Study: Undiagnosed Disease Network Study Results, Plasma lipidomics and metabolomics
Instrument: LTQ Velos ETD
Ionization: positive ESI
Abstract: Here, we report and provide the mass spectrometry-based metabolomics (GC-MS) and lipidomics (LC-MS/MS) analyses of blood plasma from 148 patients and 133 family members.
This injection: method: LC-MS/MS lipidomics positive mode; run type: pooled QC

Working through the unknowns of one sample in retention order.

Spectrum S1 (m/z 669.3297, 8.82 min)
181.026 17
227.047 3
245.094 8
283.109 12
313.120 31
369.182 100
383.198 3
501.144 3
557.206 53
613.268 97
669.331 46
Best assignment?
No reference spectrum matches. Formula candidates: C34H55O9P2+ (100% of fragment height). Mass differences fit C4H8 to 613.268.

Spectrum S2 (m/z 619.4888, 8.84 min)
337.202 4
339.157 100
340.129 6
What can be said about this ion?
Ion formula probably C36H68NaO6+. This scan alone may not settle the call.

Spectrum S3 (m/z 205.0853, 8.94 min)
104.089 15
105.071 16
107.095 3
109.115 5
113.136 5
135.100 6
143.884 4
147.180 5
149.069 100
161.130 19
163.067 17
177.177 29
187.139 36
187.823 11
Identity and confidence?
Ion formula probably C12H13O3+. This scan alone may not settle the call. Some main peaks are unassigned, so the spectrum may be mixed.

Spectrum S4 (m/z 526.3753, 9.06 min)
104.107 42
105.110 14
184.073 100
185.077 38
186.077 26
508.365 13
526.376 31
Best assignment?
Ion formula probably C26H55NO7P+. Class: Glycerophospholipids. What was isolated is the M+2 isotope of that ion. Confidence 0.89.

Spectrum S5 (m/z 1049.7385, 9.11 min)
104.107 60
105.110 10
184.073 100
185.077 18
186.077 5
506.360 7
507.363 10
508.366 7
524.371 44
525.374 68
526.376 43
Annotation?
Ion formula probably C52H109N2O14P2+. What was isolated is the M+2 isotope of that ion. Confidence 0.70.

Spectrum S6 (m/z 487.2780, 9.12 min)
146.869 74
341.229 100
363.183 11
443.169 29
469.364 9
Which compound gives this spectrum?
Ion formula probably C23H45NaO7P+. This scan alone may not settle the call.

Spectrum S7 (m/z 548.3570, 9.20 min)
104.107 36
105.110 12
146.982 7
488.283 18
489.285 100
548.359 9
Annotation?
Ion formula probably C26H54NNaO7P+. What was isolated is the M+2 isotope of that ion.

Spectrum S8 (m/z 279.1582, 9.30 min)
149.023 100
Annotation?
Tentatively Dibutyl phthalate, CCCCOC(=O)c1ccccc1C(=O)OCCCC or a related isomer (C16H22O4, [M+H]+). Class: Benzene and substituted derivatives. Confidence 0.52.
Structure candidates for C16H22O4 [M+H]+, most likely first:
Dibutyl phthalate, CCCCOC(=O)c1ccccc1C(=O)OCCCC, p=0.52
Diisobutyl phthalate, CC(C)COC(=O)c1ccccc1C(=O)OCC(C)C, p=0.07
MEHP, CCCCC(CC)COC(=O)c1ccccc1C(=O)O, p=0.05
not listed, p=0.36

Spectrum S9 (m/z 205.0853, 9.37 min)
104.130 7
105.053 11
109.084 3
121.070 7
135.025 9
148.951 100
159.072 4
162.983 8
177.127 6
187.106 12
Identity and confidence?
Ion formula probably C12H13O3+. This scan alone may not settle the call. Some main peaks are unassigned, so the spectrum may be mixed.

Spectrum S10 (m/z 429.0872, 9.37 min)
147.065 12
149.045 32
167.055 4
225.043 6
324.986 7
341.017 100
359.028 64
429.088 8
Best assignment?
Likely siloxane background ion. Confidence 0.95.

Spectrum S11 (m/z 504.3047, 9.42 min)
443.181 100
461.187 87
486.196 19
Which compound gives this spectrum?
Ion formula C23H48NNaO7P+; adduct and structure open. This scan alone may not settle the call. Some main peaks are unassigned, so the spectrum may be mixed.

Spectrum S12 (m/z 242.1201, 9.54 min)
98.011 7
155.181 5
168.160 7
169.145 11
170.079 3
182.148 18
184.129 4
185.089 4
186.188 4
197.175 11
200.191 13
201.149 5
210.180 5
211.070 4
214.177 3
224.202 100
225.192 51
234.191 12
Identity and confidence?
Ion formula probably C12H20NO2S+. This scan alone may not settle the call. Some main peaks are unassigned, so the spectrum may be mixed.

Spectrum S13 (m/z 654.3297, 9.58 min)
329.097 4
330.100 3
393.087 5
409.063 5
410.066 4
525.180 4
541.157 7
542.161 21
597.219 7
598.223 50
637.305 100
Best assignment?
Ion formula probably C33H54NO8P2+. The call may need more than this one scan. Confidence 0.66.
Structure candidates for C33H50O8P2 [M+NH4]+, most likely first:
CC(C)(C)c1ccc(OP2(=O)OCC3(CO2)COP(=O)(Oc2ccc(C(C)(C)C)cc2C(C)(C)C)OC3)c(C(C)(C)C)c1, p=0.34
not listed, p=0.66

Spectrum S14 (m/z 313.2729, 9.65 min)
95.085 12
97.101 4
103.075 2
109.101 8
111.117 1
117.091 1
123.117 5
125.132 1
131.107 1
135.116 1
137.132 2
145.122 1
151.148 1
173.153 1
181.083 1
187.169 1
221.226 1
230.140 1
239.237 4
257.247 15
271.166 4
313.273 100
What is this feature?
Fragments: 257.247 C16H33O2+, 109.101 C8H13+, 95.085 C7H11+. Likely the lipid MG 16:0 (C19H38O4, [M+H-H2O]+). Confidence 0.73.

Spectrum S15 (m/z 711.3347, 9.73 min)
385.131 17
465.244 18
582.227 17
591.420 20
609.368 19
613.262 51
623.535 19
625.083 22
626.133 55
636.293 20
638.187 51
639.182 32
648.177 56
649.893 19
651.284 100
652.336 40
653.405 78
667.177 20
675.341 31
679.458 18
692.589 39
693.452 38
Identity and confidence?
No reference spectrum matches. No formula scored well.

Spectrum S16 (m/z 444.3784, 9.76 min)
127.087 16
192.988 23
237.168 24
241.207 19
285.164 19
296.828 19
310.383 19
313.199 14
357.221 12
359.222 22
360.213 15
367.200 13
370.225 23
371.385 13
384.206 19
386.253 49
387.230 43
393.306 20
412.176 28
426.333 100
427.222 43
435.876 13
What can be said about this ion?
Likely siloxane background ion. This scan alone may not settle the call. Confidence 0.93.

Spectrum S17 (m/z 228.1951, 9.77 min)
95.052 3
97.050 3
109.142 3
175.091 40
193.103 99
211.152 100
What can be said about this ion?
Ion formula probably C13H26NO2+. This scan alone may not settle the call. Some main peaks are unassigned, so the spectrum may be mixed.

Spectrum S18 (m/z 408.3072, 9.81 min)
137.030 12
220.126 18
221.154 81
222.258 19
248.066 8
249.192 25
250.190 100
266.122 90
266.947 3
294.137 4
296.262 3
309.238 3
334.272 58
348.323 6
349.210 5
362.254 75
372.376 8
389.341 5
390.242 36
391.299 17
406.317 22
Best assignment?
Ion formula probably C22H43NNaO4+. This ion alone may not settle the call.

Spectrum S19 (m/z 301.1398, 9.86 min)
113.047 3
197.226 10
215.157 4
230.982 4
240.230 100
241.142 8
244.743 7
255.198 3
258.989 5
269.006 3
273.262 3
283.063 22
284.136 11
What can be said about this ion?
Ion formula probably C16H22NaO4+.

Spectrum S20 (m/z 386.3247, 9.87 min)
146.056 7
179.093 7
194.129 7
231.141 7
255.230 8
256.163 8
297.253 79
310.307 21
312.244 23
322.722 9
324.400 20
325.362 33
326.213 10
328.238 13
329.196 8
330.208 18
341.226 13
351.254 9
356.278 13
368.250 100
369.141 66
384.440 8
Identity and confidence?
Ion formula probably C22H44NO4+.

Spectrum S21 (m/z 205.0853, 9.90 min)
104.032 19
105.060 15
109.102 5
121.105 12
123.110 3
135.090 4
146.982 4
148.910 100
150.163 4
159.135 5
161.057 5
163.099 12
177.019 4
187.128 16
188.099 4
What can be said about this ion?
Ion formula C12H13O3+; adduct and structure open. This scan alone may not settle the call. Some main peaks are unassigned, so the spectrum may be mixed.

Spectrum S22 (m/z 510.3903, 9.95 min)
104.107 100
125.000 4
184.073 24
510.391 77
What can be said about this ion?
Fragments: 184.073 C5H15NO4P+, 104.107 C5H14NO+. Likely the lipid LPC O-18:0 (C26H56NO6P, [M+H]+). Confidence 0.76.
